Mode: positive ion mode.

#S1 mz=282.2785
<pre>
> 95.0851 = 8 <C7H11+>
> 97.1008 = 13 <C7H13+>
> 100.0753 = 6 <C5H10NO+>
> 109.1008 = 7 <C8H13+>
> 111.1165 = 9 <C8H15+>
> 114.0910 = 10 <C6H12NO+>
> 121.1009 = 7 <C9H13+>
> 123.1166 = 5 <C9H15+>
> 128.1067 = 9 <C7H14NO+>
> 135.1167 = 11 <C10H15+>
> 142.1223 = 6 <C8H16NO+>
> 149.1322 = 10 <C11H17+>
> 156.1380 = 5 <C9H18NO+>
> 163.1479 = 8
> 177.1635 = 5
> 247.2417 = 35 <C18H31+ loss of H2O + NH3>
> 265.2520 = 31 <C18H33O+ loss of NH3>
> 282.2787 = 100 <precursor>
</pre>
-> Tentatively the lipid FA 18:1 amide (C18H35NO, [M+H]+). (p = 0.61). Eluted at 1726 s.

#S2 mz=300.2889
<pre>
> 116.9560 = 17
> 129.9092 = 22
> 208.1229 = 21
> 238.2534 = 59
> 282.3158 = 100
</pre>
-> The ion is C18H38NO2+. Eluted at 1668 s.

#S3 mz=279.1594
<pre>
> 95.0848 = 48 <C7H11+>
> 96.9969 = 16
> 97.1008 = 31 <C7H13+>
> 109.1008 = 33 <C8H13+>
> 123.1165 = 36 <C9H15+>
> 135.1171 = 29 <C10H15+>
> 149.0231 = 97 <C8H5O3+>
> 149.1324 = 19 <C11H17+>
> 163.1484 = 21 <C12H19+>
> 171.0986 = 16
> 191.1809 = 19
> 195.1369 = 17 <C12H19O2+ loss of C4H4O2>
> 201.0441 = 20
> 239.9232 = 18
> 251.7379 = 18
> 261.2203 = 35
> 261.2573 = 100
> 262.2241 = 41
</pre>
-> C16H23O4+; most likely C16H22O4 as [M+H]+. No structure assigned. (p = 0.90). Eluted at 1885 s.
Ranked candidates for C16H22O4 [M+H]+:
- Dibutyl phthalate, CCCCOC(=O)c1ccccc1C(=O)OCCCC, p=30%
- Diisobutyl phthalate, CC(C)COC(=O)c1ccccc1C(=O)OCC(C)C, p=11%
- MEHP, CCCCC(CC)COC(=O)c1ccccc1C(=O)O, p=5%
- something else, p=54%

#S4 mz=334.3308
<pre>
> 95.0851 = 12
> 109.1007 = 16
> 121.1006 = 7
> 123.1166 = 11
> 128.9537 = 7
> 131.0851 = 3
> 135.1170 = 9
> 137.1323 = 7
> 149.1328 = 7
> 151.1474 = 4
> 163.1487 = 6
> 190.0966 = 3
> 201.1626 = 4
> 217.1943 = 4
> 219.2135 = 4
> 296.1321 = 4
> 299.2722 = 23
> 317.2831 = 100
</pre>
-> Tentative composition C19H44NO3+. Another ion of the same compound would help confirm this. Eluted at 1728 s.

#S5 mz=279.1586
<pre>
> 121.1003 = 19 <C9H13+>
> 149.0229 = 100 <C8H5O3+>
> 201.0456 = 21
> 261.2198 = 20
> 261.2553 = 16
> 262.2249 = 20
</pre>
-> C16H23O4+; most likely C16H22O4 as [M+H]+. No structure assigned. Likely class: Benzene and substituted derivatives. This scan alone may not settle the call. (p = 0.76). Eluted at 1814 s.
Ranked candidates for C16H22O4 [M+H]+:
- Dibutyl phthalate, CCCCOC(=O)c1ccccc1C(=O)OCCCC, p=9%
- Diisobutyl phthalate, CC(C)COC(=O)c1ccccc1C(=O)OCC(C)C, p=3%
- something else, p=88%

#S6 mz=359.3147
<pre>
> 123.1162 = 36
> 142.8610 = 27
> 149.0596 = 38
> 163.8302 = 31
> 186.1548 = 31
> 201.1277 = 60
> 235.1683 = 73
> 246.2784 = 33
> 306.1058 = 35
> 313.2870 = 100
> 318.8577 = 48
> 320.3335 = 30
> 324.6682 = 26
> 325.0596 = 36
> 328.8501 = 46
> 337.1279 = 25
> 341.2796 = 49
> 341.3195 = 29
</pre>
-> Tentative composition C21H43O4+. Eluted at 1849 s.

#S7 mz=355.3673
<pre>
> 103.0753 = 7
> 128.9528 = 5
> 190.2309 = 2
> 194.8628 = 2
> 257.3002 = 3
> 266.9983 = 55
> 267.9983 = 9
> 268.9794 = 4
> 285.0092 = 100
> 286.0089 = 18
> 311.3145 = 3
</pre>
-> Reads as siloxane background ion. (p = 0.95). Eluted at 1799 s.

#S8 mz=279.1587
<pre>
> 95.0851 = 28 <C7H11+>
> 97.1008 = 31 <C7H13+>
> 109.1010 = 28 <C8H13+>
> 111.0800 = 8 <C7H11O+>
> 111.1166 = 26 <C8H15+>
> 121.1011 = 12 <C9H13+>
> 123.1167 = 18 <C9H15+>
> 125.0958 = 8 <C8H13O+>
> 125.1321 = 11 <C9H17+>
> 135.1166 = 25 <C10H15+>
> 137.1325 = 10 <C10H17+>
> 149.0230 = 12 <C8H5O3+>
> 149.1324 = 22 <C11H17+>
> 163.1479 = 14 <C12H19+>
> 165.1633 = 9 <C12H21+>
> 177.1638 = 11 <C13H21+>
> 261.2572 = 100
> 262.2236 = 10
</pre>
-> C16H23O4+; most likely C16H22O4 as [M+H]+. No structure assigned. (p = 0.95). Eluted at 1687 s.
Ranked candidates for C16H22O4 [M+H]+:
- Dibutyl phthalate, CCCCOC(=O)c1ccccc1C(=O)OCCCC, p=11%
- Diisobutyl phthalate, CC(C)COC(=O)c1ccccc1C(=O)OCC(C)C, p=3%
- something else, p=86%

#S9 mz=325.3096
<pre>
> 95.0851 = 68 <C7H11+>
> 97.1010 = 52 <C7H13+>
> 109.1005 = 49 <C8H13+>
> 111.1169 = 41 <C8H15+>
> 121.1012 = 32 <C9H13+>
> 123.1164 = 40 <C9H15+>
> 125.1322 = 26 <C9H17+>
> 135.1164 = 40 <C10H15+>
> 149.1323 = 31 <C11H17+>
> 171.8270 = 25
> 217.0352 = 21
> 224.9773 = 43
> 265.0069 = 30
> 265.9859 = 47
> 266.9887 = 100
> 287.2214 = 22
> 307.2988 = 30 <C21H39O+ loss of H2O>
> 308.2921 = 44
</pre>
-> C21H41O2+; most likely C21H40O2 as [M+H]+. No structure assigned. (p = 0.71). Eluted at 1818 s.

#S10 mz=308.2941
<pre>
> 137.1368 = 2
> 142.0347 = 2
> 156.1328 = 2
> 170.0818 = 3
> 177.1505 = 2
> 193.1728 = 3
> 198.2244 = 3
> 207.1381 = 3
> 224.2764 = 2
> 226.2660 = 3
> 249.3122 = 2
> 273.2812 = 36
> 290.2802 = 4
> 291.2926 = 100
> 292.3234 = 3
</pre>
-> Tentative composition C20H38NO+. (p = 0.78). Eluted at 1664 s.

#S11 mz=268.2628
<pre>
> 95.0852 = 2 <C7H11+>
> 97.1010 = 3 <C7H13+>
> 111.1166 = 3 <C8H15+>
> 114.0911 = 3 <C6H12NO+>
> 121.1009 = 2 <C9H13+>
> 123.1164 = 2 <C9H15+>
> 128.1065 = 3 <C7H14NO+>
> 135.1168 = 3 <C10H15+>
> 149.1321 = 3
> 156.1383 = 3 <C9H18NO+>
> 163.1483 = 2
> 170.1538 = 2 <C10H20NO+ loss of C7H14>
> 177.1638 = 2
> 227.9253 = 8
> 233.2261 = 18 <C17H29+ loss of H2O + NH3>
> 237.9214 = 4
> 251.2368 = 16 <C17H31O+ loss of NH3>
> 268.2630 = 100 <precursor>
</pre>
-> Tentatively the lipid FA 17:1 amide (C17H33NO, [M+H]+). (p = 0.62). Eluted at 1690 s.

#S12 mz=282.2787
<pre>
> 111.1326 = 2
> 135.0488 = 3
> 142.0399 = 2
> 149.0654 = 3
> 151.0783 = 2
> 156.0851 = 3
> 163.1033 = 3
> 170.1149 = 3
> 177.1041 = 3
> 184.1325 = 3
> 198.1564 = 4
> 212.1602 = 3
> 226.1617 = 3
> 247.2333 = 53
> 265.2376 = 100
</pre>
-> The ion is C18H36NO+. This scan alone may not settle the call. Eluted at 1660 s.

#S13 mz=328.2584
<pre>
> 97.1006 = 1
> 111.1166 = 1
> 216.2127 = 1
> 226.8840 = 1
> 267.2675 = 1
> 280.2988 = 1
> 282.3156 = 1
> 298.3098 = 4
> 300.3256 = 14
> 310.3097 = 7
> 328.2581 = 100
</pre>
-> Small ions: 111.1166 C8H15+, 97.1006 C7H13+. Eluted at 1758 s.

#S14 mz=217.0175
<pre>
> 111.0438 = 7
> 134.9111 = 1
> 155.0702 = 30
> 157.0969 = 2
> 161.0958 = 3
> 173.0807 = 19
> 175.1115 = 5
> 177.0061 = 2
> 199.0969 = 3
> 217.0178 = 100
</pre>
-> Small ions: 111.0438 C6H7O2+. Eluted at 1646 s.

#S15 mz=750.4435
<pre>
> 152.0063 = 3 <C3H3N3NaO3+>
> 184.0730 = 1 <C10H11NNaO+>
> 185.0940 = 2 <C11H14NaO+>
> 219.1738 = 6 <C15H23O+>
> 241.1560 = 2 <C15H22NaO+>
> 314.1105 = 18 <C14H17N3NaO4+>
> 370.1729 = 7 <C18H25N3NaO4+>
> 532.2773 = 18
> 588.3365 = 1
> 750.4431 = 100 <precursor>
</pre>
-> C44H61N3NaO6+; most likely C44H61N3O6 as [M+Na]+. No structure assigned. (p = 0.86). Eluted at 1900 s.
Ranked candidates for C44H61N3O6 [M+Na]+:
- CC(C)(C)c1cc(Cn2c(=O)n(Cc3cc(C(C)(C)C)c(O)c(C(C)(C)C)c3)c(=O)n(Cc3cc(C(C)(C)C)c(O)c(C(C)(C)C)c3)c2=O)ccc1O, p=24%
- CCCCc1cc(O)ccc1Cn1c(=O)n(Cc2cc(CCCC)c(O)c(CCCC)c2)c(=O)n(Cc2cc(CCCC)c(O)c(CCCC)c2)c1=O, p=3%
- something else, p=73%

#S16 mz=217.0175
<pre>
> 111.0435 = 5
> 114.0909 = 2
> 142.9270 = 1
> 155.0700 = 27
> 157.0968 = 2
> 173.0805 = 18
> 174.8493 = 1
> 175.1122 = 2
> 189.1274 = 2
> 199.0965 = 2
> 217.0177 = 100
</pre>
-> No confident match or formula. Eluted at 1723 s.

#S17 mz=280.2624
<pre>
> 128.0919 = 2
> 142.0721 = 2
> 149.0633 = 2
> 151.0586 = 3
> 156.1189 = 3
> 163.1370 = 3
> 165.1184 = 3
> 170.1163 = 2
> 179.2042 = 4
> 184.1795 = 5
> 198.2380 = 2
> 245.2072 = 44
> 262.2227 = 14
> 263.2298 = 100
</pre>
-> Tentative composition C18H34NO+. Some main peaks are unassigned, so the spectrum may be mixed. Eluted at 1687 s.

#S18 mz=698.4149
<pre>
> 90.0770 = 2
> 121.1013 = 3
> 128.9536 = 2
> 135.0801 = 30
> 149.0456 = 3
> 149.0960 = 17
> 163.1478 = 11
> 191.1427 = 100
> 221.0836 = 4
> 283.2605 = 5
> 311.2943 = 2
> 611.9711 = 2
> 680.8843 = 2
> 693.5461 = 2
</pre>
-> Candidate ion formulas, none certain: C42H56N3O6+ (score 0.39, explains 73%). Small ions: 163.1478 C12H19+, 149.0960 C10H13O+, 135.0801 C9H11O+. Eluted at 1730 s.

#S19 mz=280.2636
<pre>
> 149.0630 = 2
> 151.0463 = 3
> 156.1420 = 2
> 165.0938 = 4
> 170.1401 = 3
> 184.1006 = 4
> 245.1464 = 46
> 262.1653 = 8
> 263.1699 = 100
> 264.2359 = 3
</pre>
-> Tentative composition C18H34NO+. This scan alone may not settle the call. Some main peaks are unassigned, so the spectrum may be mixed. Eluted at 1883 s.

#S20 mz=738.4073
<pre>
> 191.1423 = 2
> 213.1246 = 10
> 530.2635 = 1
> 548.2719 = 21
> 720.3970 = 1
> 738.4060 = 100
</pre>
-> Candidate ion formulas, none certain: C42H57N3NaO7+ (score 0.24, explains 100%). Eluted at 1704 s.

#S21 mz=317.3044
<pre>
> 93.0542 = 100 <C3H9O3+>
> 109.1019 = 33 <C8H13+>
> 121.1007 = 41 <C9H13+>
> 135.1173 = 39 <C10H15+>
> 165.1303 = 32
> 205.0204 = 35
> 224.8015 = 28
</pre>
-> C19H41O3+; most likely C19H40O3 as [M+H]+. No structure assigned. (p = 0.70). Eluted at 1695 s.

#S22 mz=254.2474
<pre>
> 95.0851 = 3 <C7H11+>
> 97.1008 = 5 <C7H13+>
> 100.0753 = 3 <C5H10NO+>
> 109.1008 = 3 <C8H13+>
> 114.0910 = 5 <C6H12NO+>
> 121.1008 = 3 <C9H13+>
> 123.1166 = 3 <C9H15+>
> 128.1067 = 4 <C7H14NO+>
> 135.1167 = 5 <C10H15+>
> 137.1322 = 3 <C10H17+>
> 142.1224 = 3 <C8H16NO+>
> 149.1323 = 5
> 156.1381 = 3 <C9H18NO+ loss of C7H14>
> 163.1479 = 4
> 170.1537 = 3 <C10H20NO+ loss of C6H12>
> 219.2105 = 24 <C16H27+ loss of H2O + NH3>
> 237.2211 = 24 <C16H29O+ loss of NH3>
> 254.2473 = 100 <precursor>
</pre>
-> Tentatively the lipid FA 16:1 amide (C16H31NO, [M+H]+). (p = 0.54). Eluted at 1709 s.

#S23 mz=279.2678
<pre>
> 95.0851 = 9 <C7H11+>
> 97.1008 = 11 <C7H13+>
> 107.0850 = 2 <C8H11+>
> 109.1008 = 9 <C8H13+>
> 111.0801 = 4 <C7H11O+>
> 111.1165 = 7 <C8H15+>
> 121.1009 = 5 <C9H13+>
> 123.1166 = 5 <C9H15+>
> 125.1325 = 2 <C9H17+>
> 135.1167 = 8 <C10H15+>
> 137.1323 = 3 <C10H17+>
> 149.1323 = 6 <C11H17+>
> 151.1478 = 2 <C11H19+>
> 163.1479 = 4 <C12H19+>
> 177.1635 = 2 <C13H21+>
> 191.1793 = 2 <C14H23+ loss of C5H12O>
> 261.2571 = 19 <C19H33+ loss of H2O>
> 279.2674 = 100 <precursor>
</pre>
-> Tentatively the lipid FA 19:1 (C19H36O2, [M+H-H2O]+). (p = 0.52). Eluted at 1622 s.

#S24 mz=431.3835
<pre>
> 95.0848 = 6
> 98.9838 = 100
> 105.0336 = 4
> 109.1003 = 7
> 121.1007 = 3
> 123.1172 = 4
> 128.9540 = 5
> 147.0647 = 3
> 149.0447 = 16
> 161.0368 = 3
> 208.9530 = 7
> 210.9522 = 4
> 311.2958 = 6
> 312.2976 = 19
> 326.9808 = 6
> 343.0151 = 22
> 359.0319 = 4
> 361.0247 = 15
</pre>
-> Small ions: 109.1003 C8H13+, 95.0848 C7H11+. Eluted at 1656 s.

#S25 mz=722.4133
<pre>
> 184.0732 = 1
> 191.1426 = 2 <C13H19O+>
> 213.1248 = 15 <C13H18NaO+>
> 532.2775 = 43
> 722.4121 = 100 <precursor>
</pre>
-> Tentatively Antioxidant TH-1790, Cc1cc(C(C)(C)C)c(O)c(C)c1Cn1c(=O)n(Cc2c(C)cc(C(C)(C)C)c(O)c2C)c(=O)n(Cc2c(C)cc(C(C)(C)C)c(O)c2C)c1=O (C42H57N3O6, [M+Na]+). (p = 0.57). Eluted at 1796 s.
Ranked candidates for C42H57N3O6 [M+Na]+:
- Antioxidant TH-1790, Cc1cc(C(C)(C)C)c(O)c(C)c1Cn1c(=O)n(Cc2c(C)cc(C(C)(C)C)c(O)c2C)c(=O)n(Cc2c(C)cc(C(C)(C)C)c(O)c2C)c1=O, p=57%
- CCc1cc(Cn2c(=O)n(Cc3cc(CC)c(O)c(C(C)(C)C)c3)c(=O)n(Cc3cc(CC)c(O)c(C(C)(C)C)c3)c2=O)cc(C(C)(C)C)c1O, p=4%
- CC(C)c1cc(Cn2c(=O)n(Cc3cc(C(C)C)c(O)c(C(C)C)c3)c(=O)n(Cc3cc(C(C)C)c(O)c(C(C)C)c3)c2=O)cc(C(C)C)c1O, p=4%
- something else, p=35%

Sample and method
Organism: Homo sapiens
Mass spectrometer: LTQ Orbitrap Velos
Material: Calu-3 2B4 cells
Treatment: MERS-CoV delta4b mutant infection
Method: lipidomics, positive mode
Time: 24 hours
Project: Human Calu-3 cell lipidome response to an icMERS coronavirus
